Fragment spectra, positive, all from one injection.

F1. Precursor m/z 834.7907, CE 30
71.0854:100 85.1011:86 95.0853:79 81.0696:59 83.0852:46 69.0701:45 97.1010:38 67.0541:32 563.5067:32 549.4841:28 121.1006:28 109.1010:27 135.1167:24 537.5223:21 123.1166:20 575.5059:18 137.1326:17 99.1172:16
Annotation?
Best ion formula, uncertain: C53H104NO5+. Eluted at 26.9 min.
Fragment ions: 537.5223 = C35H69O3+ | 137.1326 = C10H17+ | 135.1167 = C10H15+ | 123.1166 = C9H15+ | 121.1006 = C9H13+ | 109.1010 = C8H13+ | 99.1172 = C7H15+ | 97.1010 = C7H13+ | 95.0853 = C7H11+ | 85.1011 = C6H13+ | 83.0852 = C6H11+ | 81.0696 = C6H9+ | 71.0854 = C5H11+ | 69.0701 = C5H9+ | 67.0541 = C5H7+

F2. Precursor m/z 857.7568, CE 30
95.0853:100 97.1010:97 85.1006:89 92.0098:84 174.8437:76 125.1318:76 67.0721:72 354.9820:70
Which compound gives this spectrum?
Best ion formula, uncertain: C53H102NaO6+. Eluted at 27.0 min.
Fragment ions: 125.1318 = C9H17+ | 97.1010 = C7H13+ | 95.0853 = C7H11+ | 85.1006 = C6H13+

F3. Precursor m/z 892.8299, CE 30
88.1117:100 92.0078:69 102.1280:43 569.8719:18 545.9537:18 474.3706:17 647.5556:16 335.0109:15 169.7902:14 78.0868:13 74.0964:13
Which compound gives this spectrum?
Best ion formula, uncertain: C56H110NO6+. This scan alone may not settle the call. Eluted at 27.0 min.

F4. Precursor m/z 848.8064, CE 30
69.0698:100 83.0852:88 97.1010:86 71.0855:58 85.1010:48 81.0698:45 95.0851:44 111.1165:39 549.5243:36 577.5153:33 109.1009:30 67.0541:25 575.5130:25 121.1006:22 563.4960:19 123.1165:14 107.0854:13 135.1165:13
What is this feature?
Best ion formula, uncertain: C54H106NO5+. This ion alone may not settle the call. Estimated probability 0.86. Eluted at 27.0 min.
Fragment ions: 549.5243 = C36H69O3+ | 135.1165 = C10H15+ | 123.1165 = C9H15+ | 121.1006 = C9H13+ | 111.1165 = C8H15+ | 109.1009 = C8H13+ | 107.0854 = C8H11+ | 97.1010 = C7H13+ | 95.0851 = C7H11+ | 85.1010 = C6H13+ | 83.0852 = C6H11+ | 81.0698 = C6H9+ | 71.0855 = C5H11+ | 69.0698 = C5H9+ | 67.0541 = C5H7+

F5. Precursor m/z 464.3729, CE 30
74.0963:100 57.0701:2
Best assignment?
Best ion formula, uncertain: C28H50NO4+. Estimated probability 0.78. Eluted at 27.0 min.
Fragment ions: 74.0963 = C4H12N+

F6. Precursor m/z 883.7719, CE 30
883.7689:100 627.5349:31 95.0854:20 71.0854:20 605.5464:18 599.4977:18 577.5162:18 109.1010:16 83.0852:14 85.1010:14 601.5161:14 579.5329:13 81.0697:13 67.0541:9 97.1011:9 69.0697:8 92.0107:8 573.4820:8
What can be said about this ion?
The ion is C55H104NaO6+. Estimated probability 0.96. Eluted at 27.0 min.
Fragment ions: 883.7689 = C55H104NaO6+ (precursor) | 605.5464 = C37H74NaO4+ | 599.4977 = C37H68NaO4+ | 579.5329 = C37H71O4+ | 573.4820 = C35H66NaO4+ | 109.1010 = C8H13+ | 97.1011 = C7H13+ | 95.0854 = C7H11+ | 85.1010 = C6H13+ | 83.0852 = C6H11+ | 81.0697 = C6H9+ | 71.0854 = C5H11+ | 69.0697 = C5H9+ | 67.0541 = C5H7+

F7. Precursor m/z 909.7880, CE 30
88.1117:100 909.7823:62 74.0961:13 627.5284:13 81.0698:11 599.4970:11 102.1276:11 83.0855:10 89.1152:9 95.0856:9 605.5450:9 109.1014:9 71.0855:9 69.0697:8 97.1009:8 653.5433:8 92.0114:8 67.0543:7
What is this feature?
The ion is C57H106NaO6+. This ion alone may not settle the call. Much of the strong signal is not assigned to this ion. Eluted at 26.9 min.

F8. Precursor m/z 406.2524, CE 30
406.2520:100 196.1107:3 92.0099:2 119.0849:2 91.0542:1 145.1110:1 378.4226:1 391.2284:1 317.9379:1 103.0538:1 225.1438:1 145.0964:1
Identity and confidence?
[M+H]+ of C30H31N; best candidate, uncertain: diAMS, CC(C)(c1ccccc1)c1ccc(Nc2ccc(C(C)(C)c3ccccc3)cc2)cc1. Estimated probability 0.66. Eluted at 27.0 min.
Fragment ions: 406.2520 = C30H32N+ (precursor) | 391.2284 = C29H29N+• | 196.1107 = C14H14N+ | 119.0849 = C9H11+ | 103.0538 = C8H7+ | 91.0542 = C7H7+
Ranked candidates for C30H31N [M+H]+: diAMS, CC(C)(c1ccccc1)c1ccc(Nc2ccc(C(C)(C)c3ccccc3)cc2)cc1, p=66% | something else, p=34%

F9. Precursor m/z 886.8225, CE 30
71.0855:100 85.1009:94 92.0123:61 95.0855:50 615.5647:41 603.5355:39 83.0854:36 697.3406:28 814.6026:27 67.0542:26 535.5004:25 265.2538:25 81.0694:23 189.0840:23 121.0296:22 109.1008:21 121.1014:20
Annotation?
Best ion formula, uncertain: C57H108NO5+. This ion alone may not settle the call. Estimated probability 0.73. Eluted at 26.9 min.
Fragment ions: 121.1014 = C9H13+ | 109.1008 = C8H13+ | 95.0855 = C7H11+ | 85.1009 = C6H13+ | 83.0854 = C6H11+ | 81.0694 = C6H9+ | 71.0855 = C5H11+ | 67.0542 = C5H7+

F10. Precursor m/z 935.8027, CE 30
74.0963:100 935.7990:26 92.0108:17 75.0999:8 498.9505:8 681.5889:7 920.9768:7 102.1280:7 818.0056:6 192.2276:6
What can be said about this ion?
The ion is C59H108NaO6+. This ion alone may not settle the call. Much of the strong signal is not assigned to this ion. Eluted at 26.9 min.

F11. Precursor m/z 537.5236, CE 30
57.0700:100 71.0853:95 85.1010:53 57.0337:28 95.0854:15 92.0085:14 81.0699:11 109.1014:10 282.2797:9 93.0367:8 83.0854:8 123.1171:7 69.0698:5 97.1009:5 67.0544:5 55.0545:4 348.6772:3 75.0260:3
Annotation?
Best ion formula, uncertain: C35H69O3+. Estimated probability 0.60. Eluted at 26.9 min.
Fragment ions: 123.1171 = C9H15+ | 109.1014 = C8H13+ | 97.1009 = C7H13+ | 95.0854 = C7H11+ | 85.1010 = C6H13+ | 83.0854 = C6H11+ | 81.0699 = C6H9+ | 71.0853 = C5H11+ | 69.0698 = C5H9+ | 67.0544 = C5H7+ | 57.0700 = C4H9+ | 57.0337 = C3H5O+

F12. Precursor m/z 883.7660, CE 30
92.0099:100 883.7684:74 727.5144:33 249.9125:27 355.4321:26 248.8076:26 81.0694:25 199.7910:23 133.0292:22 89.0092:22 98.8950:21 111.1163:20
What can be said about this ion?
By mass alone: 111.1163 C8H15+, 81.0694 C6H9+. No confident formula. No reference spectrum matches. Eluted at 26.8 min.

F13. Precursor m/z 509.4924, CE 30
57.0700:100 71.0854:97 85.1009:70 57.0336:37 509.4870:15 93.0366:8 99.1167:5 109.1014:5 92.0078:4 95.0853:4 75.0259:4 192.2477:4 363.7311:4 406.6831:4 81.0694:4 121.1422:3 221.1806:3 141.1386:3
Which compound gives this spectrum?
Best ion formula, uncertain: C33H65O3+. Estimated probability 0.80. Eluted at 26.9 min.
Fragment ions: 509.4870 = C33H65O3+ (precursor) | 109.1014 = C8H13+ | 99.1167 = C7H15+ | 95.0853 = C7H11+ | 85.1009 = C6H13+ | 71.0854 = C5H11+ | 57.0700 = C4H9+ | 57.0336 = C3H5O+

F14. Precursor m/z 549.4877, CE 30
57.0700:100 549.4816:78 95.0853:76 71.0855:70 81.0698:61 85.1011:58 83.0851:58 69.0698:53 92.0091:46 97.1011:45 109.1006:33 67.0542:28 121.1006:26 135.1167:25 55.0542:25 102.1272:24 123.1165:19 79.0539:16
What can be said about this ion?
By mass alone: 135.1167 C10H15+, 123.1165 C9H15+, 121.1006 C9H13+, 109.1006 C8H13+, 102.1272 C6H16N+, 97.1011 C7H13+, 95.0853 C7H11+, 85.1011 C6H13+, 83.0851 C6H11+, 81.0698 C6H9+, 79.0539 C6H7+, 71.0855 C5H11+, 69.0698 C5H9+, 67.0542 C5H7+, 57.0700 C4H9+, 55.0542 C4H7+. No confident formula. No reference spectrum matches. Eluted at 26.9 min.

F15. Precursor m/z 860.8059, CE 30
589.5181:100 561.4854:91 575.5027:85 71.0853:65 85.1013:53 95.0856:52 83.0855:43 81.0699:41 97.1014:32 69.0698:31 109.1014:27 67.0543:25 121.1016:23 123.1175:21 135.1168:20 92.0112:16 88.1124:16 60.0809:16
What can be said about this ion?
Best ion formula, uncertain: C55H106NO5+. Eluted at 26.9 min.
Fragment ions: 589.5181 = C38H69O4+ | 575.5027 = C37H67O4+ | 561.4854 = C36H65O4+ | 135.1168 = C10H15+ | 121.1016 = C9H13+ | 109.1014 = C8H13+ | 97.1014 = C7H13+ | 95.0856 = C7H11+ | 85.1013 = C6H13+ | 83.0855 = C6H11+ | 81.0699 = C6H9+ | 71.0853 = C5H11+ | 69.0698 = C5H9+ | 67.0543 = C5H7+

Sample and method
Source: Mus musculus
Instrument: Thermo Q Exactive Orbitrap
Material: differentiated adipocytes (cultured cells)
Dose: 100 uM
Treatment: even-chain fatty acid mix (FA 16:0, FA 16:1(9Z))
Genotype: wild type
Time: 96 h
Strain: 3T3-L1
Title: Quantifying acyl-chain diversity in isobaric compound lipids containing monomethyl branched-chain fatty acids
